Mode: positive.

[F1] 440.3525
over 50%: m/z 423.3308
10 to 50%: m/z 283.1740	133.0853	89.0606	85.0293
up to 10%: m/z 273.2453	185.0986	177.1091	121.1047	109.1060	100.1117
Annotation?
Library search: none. Formula: undetermined. Small ions: 100.1117 C6H14N+, 89.0606 C4H9O2+, 85.0293 C4H5O2+. Retention 69 s.

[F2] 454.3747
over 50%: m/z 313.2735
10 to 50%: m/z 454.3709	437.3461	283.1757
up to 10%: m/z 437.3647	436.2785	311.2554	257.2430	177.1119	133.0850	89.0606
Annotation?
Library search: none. Formula: undetermined. Small ions: 89.0606 C4H9O2+. Retention 84 s.

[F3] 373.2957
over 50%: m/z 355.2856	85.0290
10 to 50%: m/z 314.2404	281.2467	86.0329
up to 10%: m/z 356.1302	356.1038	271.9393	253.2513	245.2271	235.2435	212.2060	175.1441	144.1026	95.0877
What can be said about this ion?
Best ion formula, uncertain: C21H41O5+. Another ion of the same compound would help confirm this. (p = 0.57). Retention 74 s.

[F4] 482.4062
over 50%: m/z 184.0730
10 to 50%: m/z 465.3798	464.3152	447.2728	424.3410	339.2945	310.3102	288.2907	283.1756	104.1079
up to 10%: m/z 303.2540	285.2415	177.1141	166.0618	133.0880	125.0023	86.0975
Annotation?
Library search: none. Formula candidates: C29H53N3NaO+ 0.67. Top candidate: [M+Na]+ of C29H53N3O. If C29H53N3NaO+: fragments: 184.0730 C10H11NNaO+, 104.1079 C5H14NO+. Losses from the precursor: NH3 to 465.3798. Retention 79 s.

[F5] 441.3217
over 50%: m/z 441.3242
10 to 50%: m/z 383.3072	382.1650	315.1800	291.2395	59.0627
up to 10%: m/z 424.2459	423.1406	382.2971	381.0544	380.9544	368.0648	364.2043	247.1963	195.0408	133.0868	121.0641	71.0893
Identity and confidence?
Best ion formula, uncertain: C25H45O6+. Retention 97 s.

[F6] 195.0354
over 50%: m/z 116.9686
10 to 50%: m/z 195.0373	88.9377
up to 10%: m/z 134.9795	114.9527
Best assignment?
Reads as inorganic or metal-containing ion. (p = 0.80). Retention 91 s.

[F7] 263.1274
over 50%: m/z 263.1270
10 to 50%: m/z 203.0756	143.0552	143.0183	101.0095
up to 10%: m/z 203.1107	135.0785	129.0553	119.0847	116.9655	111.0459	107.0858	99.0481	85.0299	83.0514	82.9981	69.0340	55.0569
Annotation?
Best ion formula, uncertain: C15H19O4+. This scan alone may not settle the call. Retention 68 s.

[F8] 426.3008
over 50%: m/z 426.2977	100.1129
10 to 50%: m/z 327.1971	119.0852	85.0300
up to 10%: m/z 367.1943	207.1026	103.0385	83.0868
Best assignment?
Peaks explained: 327.1971 C21H27O3+, 119.0852 C9H11+, 100.1129 C6H14N+. Best ion formula, uncertain: C27H40NO3+. (p = 0.85). Retention 94 s.

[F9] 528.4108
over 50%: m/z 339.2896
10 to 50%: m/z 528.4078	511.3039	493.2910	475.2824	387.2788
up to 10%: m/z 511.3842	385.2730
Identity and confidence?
Best ion formula, uncertain: C26H58NO9+. Some main peaks are unassigned, so the spectrum may be mixed. Retention 70 s.

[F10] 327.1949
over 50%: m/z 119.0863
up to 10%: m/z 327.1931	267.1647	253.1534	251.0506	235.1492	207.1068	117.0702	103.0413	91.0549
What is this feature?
Peaks explained: 235.1492 C18H19+, 119.0863 C9H11+. Best ion formula, uncertain: C21H27O3+. (p = 0.68). Retention 94 s.

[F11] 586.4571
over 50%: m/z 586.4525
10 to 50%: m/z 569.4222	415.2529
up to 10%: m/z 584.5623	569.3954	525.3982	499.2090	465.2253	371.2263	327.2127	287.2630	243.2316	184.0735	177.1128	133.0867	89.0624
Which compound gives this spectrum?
[M+NH4]+ of C29H60O10; a weak lead is CCCCCCCCCCCOCCOCCOCCOCCOCCOCCOCCOCCOCCO or something close to it. (p = 0.50). Retention 80 s.
Ranked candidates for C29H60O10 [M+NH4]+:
0.24 CCCCCCCCCCCOCCOCCOCCOCCOCCOCCOCCOCCOCCO
0.05 CCCCCCCCCC(C)OCCOCCOCCOCCOCCOCCOCCOCCOCCO (in silico)
0.71 something else

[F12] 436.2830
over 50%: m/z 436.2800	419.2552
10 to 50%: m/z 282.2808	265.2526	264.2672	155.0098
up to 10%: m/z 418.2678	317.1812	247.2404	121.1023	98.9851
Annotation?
Assigned ions: 419.2552 C21H40O6P+, 155.0098 C3H8O5P+. Probably LPE O-16:2, C21H42NO6P, as [M+H]+. (p = 0.73). Retention 92 s.

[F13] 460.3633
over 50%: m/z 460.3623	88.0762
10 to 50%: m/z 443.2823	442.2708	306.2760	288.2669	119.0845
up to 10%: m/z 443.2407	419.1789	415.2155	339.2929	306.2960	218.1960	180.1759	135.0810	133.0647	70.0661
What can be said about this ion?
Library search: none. Formula: undetermined. Small ions: 88.0762 C4H10NO+, 70.0661 C4H8N+. Retention 82 s.

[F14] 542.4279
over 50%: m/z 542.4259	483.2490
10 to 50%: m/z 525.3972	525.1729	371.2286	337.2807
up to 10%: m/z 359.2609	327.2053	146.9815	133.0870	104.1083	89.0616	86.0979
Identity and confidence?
Composition C27H60NO9+; not identified further. This scan alone may not settle the call. Retention 80 s.

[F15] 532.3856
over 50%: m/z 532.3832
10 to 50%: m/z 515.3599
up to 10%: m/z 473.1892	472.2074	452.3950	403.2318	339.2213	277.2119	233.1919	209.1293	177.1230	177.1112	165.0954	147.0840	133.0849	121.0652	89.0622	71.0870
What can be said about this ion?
[M+NH4]+ of C28H50O8; best candidate, uncertain: CC(C)(C)CC(C)(C)c1ccc(OCCOCCOCCOCCOCCOCCOCCO)cc1. Likely class: Benzene and substituted derivatives. This scan alone may not settle the call. (p = 0.69). Retention 72 s.
Ranked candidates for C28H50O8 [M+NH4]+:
0.69 CC(C)(C)CC(C)(C)c1ccc(OCCOCCOCCOCCOCCOCCOCCO)cc1
0.03 CCCCCC(C)(C)c1ccc(OCCOCCOCCOCCOCCOCCOCCO)cc1
0.28 something else

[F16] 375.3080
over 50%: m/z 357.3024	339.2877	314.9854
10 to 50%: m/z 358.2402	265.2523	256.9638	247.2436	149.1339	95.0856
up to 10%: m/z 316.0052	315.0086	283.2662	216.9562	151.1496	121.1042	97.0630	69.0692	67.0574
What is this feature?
Assigned ions: 357.3024 C21H41O4+, 339.2877 C21H39O3+, 265.2523 C18H33O+, 247.2436 C18H31+, 149.1339 C11H17+, 95.0856 C7H11+. Tentatively the lipid MG 18:0;O (C21H42O5, [M+H]+). (p = 0.66). Retention 74 s.

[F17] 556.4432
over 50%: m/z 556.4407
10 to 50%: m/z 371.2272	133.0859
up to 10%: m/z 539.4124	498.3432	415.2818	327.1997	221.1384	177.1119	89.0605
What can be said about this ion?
Fragment formulas: 371.2272 C16H35O9+, 177.1119 C8H17O4+, 133.0859 C6H13O3+. [M+NH4]+ of C28H58O9; probably Octaethylene glycol monododecyl ether, CCCCCCCCCCCCOCCOCCOCCOCCOCCOCCOCCOCCO or a near isomer. Likely class: Organooxygen compounds. (p = 0.71). Retention 98 s.
Ranked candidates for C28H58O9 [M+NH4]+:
0.71 Octaethylene glycol monododecyl ether, CCCCCCCCCCCCOCCOCCOCCOCCOCCOCCOCCOCCO
0.29 something else

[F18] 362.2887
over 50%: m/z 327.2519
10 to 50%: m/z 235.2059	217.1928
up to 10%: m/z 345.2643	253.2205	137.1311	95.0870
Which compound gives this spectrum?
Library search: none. Formula candidates: C19H40NO5+ 0.63. Top candidate: [M+NH4]+ of C19H36O5. If C19H40NO5+: peaks explained: 345.2643 C19H37O5+, 327.2519 C19H35O4+, 235.2059 C16H27O+. Losses from the precursor: H2O + NH3 to 327.2519. Retention 68 s.

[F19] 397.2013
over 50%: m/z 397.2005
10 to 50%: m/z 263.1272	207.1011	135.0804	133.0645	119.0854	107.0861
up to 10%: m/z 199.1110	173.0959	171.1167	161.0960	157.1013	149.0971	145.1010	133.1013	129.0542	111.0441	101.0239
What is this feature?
Peaks explained: 263.1272 C15H19O4+, 207.1011 C12H15O3+, 135.0804 C9H11O+, 133.0645 C9H9O+, 119.0854 C9H11+, 107.0861 C8H11+. Best ion formula, uncertain: C24H29O5+. (p = 0.58). Retention 74 s.
Ranked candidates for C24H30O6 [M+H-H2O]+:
0.10 Dimethyldibenzylidene sorbitol, Cc1ccc(C2OC3COC(c4ccc(C)c(C)c4)OC3C(C(O)CO)O2)cc1C
0.03 Cc1cc(C)cc(C2OC3COC(c4cc(C)cc(C)c4)OC3C(C(O)CO)O2)c1
0.87 something else

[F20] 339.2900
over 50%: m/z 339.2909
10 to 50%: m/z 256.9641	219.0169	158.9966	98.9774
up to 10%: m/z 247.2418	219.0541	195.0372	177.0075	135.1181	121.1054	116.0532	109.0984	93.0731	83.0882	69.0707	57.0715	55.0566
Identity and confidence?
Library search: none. Formula: undetermined. Small ions: 135.1181 C10H15+, 69.0707 C5H9+. Retention 78 s.

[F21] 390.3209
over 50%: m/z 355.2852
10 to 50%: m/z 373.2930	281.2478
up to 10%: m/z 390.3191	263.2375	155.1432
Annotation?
Fragment formulas: 373.2930 C21H41O5+, 355.2852 C21H39O4+, 281.2478 C18H33O2+, 263.2375 C18H31O+. Likely formula C21H40O5 ([M+NH4]+, ion C21H44NO5+). (p = 0.99). Retention 89 s.

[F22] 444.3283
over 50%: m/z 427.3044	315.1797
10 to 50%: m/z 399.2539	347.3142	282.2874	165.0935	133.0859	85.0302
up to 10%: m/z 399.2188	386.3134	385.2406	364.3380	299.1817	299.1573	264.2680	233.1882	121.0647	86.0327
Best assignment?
[M+NH4]+ of C24H42O6; best candidate, uncertain: CC(C)(C)CC(C)(C)c1ccc(OCCOCCOCCOCCOCCO)cc1. Likely class: Benzene and substituted derivatives. This scan alone may not settle the call. (p = 0.69). Retention 79 s.
Ranked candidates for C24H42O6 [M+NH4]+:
0.69 CC(C)(C)CC(C)(C)c1ccc(OCCOCCOCCOCCOCCO)cc1
0.03 CCCCCC(C)(C)c1ccc(OCCOCCOCCOCCOCCO)cc1
0.28 something else

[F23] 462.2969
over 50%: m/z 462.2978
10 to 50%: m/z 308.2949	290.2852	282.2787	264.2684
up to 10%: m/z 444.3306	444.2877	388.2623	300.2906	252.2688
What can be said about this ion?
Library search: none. Formula candidates: C23H45NO6P+ 0.50; C30H40NO3+ 0.28; C25H40N3O5+ 0.14. Top candidate: [M+H]+ of C23H44NO6P. If C23H45NO6P+: assigned ions: 444.2877 C23H43NO5P+, 388.2623 C20H39NO4P+, 308.2949 C20H38NO+, 290.2852 C20H36N+, 282.2787 C18H36NO+, 264.2684 C18H34N+. Losses from the precursor: H2O to 444.2877. Retention 92 s.

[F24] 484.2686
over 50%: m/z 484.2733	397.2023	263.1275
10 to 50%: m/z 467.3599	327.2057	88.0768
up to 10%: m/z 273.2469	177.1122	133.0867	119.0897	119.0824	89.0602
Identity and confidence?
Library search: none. Formula candidates: C28H38NO6+ 0.47. Small ions: 133.0867 C6H13O3+, 89.0602 C4H9O2+, 88.0768 C4H10NO+. Retention 69 s.

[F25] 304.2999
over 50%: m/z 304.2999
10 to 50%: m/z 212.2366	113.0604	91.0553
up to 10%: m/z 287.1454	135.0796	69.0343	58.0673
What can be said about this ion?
Assigned ions: 212.2366 C14H30N+, 91.0553 C7H7+. Composition C21H38N+; not identified further. Retention 73 s.

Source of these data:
Organism: Mus musculus
Study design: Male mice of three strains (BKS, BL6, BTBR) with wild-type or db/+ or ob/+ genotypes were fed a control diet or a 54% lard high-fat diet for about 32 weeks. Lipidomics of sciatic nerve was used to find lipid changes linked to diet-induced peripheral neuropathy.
Run details: genotype: wild type; treatment: control diet; method: QTOF positive mode; material: sciatic nerve; strain: BKS (C57BLKS/J); time: 36 weeks of age
Data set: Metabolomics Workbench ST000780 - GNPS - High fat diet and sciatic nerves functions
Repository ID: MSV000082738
